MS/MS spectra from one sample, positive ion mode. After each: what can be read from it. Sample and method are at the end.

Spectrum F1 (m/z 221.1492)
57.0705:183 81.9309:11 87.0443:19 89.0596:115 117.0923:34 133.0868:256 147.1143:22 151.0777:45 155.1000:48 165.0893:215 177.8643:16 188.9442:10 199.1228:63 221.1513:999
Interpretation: Unassigned. RT 888 s.

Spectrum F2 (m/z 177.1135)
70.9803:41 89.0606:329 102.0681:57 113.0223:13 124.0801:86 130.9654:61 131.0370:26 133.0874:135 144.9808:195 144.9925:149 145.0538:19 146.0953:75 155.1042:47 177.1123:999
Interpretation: Ion formula probably C8H17O4+. RT 878 s.

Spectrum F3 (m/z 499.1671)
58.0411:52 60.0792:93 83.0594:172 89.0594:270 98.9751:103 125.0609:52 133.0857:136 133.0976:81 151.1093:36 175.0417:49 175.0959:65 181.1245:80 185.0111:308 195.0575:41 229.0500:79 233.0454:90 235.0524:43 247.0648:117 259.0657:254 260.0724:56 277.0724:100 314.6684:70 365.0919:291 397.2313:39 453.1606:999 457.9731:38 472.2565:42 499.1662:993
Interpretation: Tentative formulas, best first: C24H27N4O6S+ 0.12. Losses from the precursor: CH2O2 to 453.1606. RT 866 s.

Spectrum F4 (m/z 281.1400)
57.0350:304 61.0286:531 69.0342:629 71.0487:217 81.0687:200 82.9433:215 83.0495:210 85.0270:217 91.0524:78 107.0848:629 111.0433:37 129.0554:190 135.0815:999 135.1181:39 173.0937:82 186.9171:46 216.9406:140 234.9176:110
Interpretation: Ion formula C15H21O5+; adduct and structure open. This scan alone may not settle the call. Confidence 0.91. RT 866 s.
Fragment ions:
- 61.0286 C2H5O2+
- 69.0342 C4H5O+
- 71.0487 C4H7O+
- 83.0495 C5H7O+
- 129.0554 C6H9O3+
- 135.0815 C9H11O+

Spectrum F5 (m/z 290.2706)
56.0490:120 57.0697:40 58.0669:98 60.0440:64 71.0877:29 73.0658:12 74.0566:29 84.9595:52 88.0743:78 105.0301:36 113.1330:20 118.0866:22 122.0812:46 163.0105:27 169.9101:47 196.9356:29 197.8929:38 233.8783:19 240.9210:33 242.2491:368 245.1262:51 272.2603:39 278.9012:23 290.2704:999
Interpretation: Ion formula C16H36NO3+; adduct and structure open. This scan alone may not settle the call. Confidence 0.94. RT 867 s.
Fragment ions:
- 56.0490 C3H6N+
- 57.0697 C4H9+
- 60.0440 C2H6NO+
- 113.1330 C8H17+
- 118.0866 C5H12NO2+
- 122.0812 C4H12NO3+
- 242.2491 C15H32NO+ (CH4O2 lost)
- 272.2603 C16H34NO2+ (H2O lost)
- 290.2704 C16H36NO3+ precursor

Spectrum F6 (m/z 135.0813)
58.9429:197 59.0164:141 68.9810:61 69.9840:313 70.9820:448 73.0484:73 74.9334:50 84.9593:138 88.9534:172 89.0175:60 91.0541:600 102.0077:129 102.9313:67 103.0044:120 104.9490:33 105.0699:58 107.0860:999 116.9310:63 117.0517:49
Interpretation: C9H11O+; most likely C9H10O as [M+H]+. No structure assigned. Some main peaks are unassigned, so the spectrum may be mixed. RT 866 s.

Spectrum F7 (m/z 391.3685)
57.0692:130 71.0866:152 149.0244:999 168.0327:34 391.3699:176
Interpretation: Ion formula probably C23H48N2NaO+. This ion alone may not settle the call. RT 846 s.

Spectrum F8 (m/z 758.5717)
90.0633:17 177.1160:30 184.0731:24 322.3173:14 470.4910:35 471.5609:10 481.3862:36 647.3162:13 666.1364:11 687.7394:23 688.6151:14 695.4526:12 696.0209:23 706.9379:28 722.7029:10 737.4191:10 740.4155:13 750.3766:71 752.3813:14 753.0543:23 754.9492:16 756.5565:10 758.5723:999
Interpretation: Ion formula C42H81NO8P+; adduct and structure open. RT 897 s.

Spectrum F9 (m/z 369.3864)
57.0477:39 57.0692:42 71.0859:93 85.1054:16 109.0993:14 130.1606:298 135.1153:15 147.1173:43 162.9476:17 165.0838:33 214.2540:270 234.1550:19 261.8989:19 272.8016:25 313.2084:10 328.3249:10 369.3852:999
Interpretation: C23H49N2O+; most likely C23H48N2O as [M+H]+. No structure assigned. This scan alone may not settle the call. Confidence 0.78. RT 875 s.
Fragment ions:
- 57.0692 C4H9+
- 71.0859 C5H11+
- 147.1173 C11H15+
- 214.2540 C14H32N+
- 369.3852 C23H49N2O+ precursor
Ranked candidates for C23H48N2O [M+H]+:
- Stearamidopropyl dimethylamine, CCCCCCCCCCCCCCCCCC(=O)NCCCN(C)C, p=8%
- 1-octyl-3-tetradecylurea, CCCCCCCCCCCCCCNC(=O)NCCCCCCCC, p=4%
- 20-methylhenicosylurea, CC(C)CCCCCCCCCCCCCCCCCCCNC(N)=O, p=4%
- docosylurea, CCCCCCCCCCCCCCCCCCCCCCNC(N)=O, p=3%
- not listed, p=81%

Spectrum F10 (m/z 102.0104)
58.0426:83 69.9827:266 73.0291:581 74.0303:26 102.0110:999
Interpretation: Losses from the precursor: CH4O to 69.9827. RT 886 s.

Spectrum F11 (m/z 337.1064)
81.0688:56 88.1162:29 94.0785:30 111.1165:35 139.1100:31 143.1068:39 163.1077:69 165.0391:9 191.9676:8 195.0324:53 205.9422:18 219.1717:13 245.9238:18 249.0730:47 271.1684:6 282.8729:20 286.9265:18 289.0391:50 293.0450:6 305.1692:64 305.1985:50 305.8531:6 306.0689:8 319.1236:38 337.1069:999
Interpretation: Ion formula probably C18H18NaO5+. This ion alone may not settle the call. RT 854 s.

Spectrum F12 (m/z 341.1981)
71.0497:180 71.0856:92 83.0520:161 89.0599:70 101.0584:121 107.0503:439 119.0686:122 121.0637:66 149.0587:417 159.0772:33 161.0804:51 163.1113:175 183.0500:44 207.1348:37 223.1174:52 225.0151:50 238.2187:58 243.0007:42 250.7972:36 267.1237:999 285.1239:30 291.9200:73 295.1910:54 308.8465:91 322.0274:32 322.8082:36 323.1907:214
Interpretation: Tentative formulas, best first: C19H25N4O2+ 0.24. RT 868 s.

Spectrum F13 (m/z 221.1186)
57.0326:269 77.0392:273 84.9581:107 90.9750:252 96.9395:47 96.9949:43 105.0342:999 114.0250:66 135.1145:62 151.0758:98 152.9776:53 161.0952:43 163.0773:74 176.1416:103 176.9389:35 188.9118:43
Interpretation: C13H17O3+; most likely C13H16O3 as [M+H]+. No structure assigned. This scan alone may not settle the call. Confidence 0.72. RT 846 s.
Fragment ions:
- 77.0392 C6H5+
- 105.0342 C7H5O+
- 151.0758 C9H11O2+ (C4H6O lost)

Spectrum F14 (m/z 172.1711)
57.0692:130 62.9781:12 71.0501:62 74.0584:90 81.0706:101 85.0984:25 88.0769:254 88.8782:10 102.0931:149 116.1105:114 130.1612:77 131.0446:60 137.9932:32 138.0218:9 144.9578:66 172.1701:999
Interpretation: Ion formula C10H22NO+; adduct and structure open. This scan alone may not settle the call. RT 864 s.

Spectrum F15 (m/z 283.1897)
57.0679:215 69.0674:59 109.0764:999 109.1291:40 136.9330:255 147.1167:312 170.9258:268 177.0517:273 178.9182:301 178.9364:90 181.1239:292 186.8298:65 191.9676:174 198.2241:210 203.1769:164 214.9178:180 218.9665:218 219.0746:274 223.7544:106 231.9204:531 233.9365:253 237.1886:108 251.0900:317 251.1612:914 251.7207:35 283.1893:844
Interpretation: No confident match or formula. RT 872 s.

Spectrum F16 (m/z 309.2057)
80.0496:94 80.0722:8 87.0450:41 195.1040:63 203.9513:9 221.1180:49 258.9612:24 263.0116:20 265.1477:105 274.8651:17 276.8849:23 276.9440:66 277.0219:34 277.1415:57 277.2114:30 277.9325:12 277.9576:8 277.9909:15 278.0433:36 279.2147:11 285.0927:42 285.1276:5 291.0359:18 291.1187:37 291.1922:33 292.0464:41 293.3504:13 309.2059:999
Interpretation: Not annotated. RT 853 s.

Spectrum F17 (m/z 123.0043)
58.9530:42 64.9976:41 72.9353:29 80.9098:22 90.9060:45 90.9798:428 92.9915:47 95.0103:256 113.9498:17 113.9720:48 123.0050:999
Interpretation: Reads as inorganic or metal-containing ion. Confidence 0.80. RT 852 s.

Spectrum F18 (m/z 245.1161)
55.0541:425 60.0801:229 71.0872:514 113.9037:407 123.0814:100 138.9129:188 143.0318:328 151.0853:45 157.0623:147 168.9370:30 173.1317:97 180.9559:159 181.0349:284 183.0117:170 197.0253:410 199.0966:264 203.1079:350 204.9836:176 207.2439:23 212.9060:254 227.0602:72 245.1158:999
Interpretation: No annotation. RT 852 s.

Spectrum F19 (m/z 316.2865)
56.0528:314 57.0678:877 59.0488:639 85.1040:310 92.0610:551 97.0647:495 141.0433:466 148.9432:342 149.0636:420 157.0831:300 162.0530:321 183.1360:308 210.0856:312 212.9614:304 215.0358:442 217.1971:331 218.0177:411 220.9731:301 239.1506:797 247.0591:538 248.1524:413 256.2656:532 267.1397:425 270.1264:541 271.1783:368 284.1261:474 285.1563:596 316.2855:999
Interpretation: Ion formula probably C18H38NO3+. Some main peaks are unassigned, so the spectrum may be mixed. RT 862 s.

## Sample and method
Sample origin: Mus musculus
Mass spectrometer: 6545 Q-TOF LC/MS
Treatment: IL-4 engineered extracellular vesicles
Extract: chloroform-methanol-water (1:3:1)
Health: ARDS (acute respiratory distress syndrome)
Material: bronchoalveolar lavage fluid
Latitude and longitude as deposited: 40.00 N, 83.02 W
Title: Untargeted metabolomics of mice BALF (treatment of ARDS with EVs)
